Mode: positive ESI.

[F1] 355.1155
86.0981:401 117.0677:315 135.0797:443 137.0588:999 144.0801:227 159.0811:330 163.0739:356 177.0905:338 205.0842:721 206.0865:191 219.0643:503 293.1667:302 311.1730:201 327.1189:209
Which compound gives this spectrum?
Losses from the precursor: CO to 327.1189. Ranked ion formulas (unconfirmed): C15H19N2O8+ (score 0.15, explains 85%). Eluted at 3.9 min.

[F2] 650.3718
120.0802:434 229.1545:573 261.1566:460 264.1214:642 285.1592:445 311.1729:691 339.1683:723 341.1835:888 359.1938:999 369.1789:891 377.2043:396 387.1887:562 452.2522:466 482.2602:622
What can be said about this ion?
Ranked ion formulas (unconfirmed): C31H56NO13+ (score 0.22, explains 95%). Eluted at 4.0 min.

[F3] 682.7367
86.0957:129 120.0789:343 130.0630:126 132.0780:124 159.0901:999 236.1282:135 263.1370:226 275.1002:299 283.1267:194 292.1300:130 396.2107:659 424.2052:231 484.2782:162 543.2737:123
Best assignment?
By mass alone: 86.0957 C5H12N+. Eluted at 4.4 min.

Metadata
Sample origin: Mus musculus
Mass spectrometer: maXis
Preparation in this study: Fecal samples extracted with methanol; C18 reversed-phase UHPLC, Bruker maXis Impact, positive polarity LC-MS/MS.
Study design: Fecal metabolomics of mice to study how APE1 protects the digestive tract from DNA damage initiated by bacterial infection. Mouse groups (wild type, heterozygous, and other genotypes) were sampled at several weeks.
Extract: methanol
Method: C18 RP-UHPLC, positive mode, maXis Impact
Material: feces
Project: SEED Mouse Fecal
Keywords: mouse, fecal, SEED
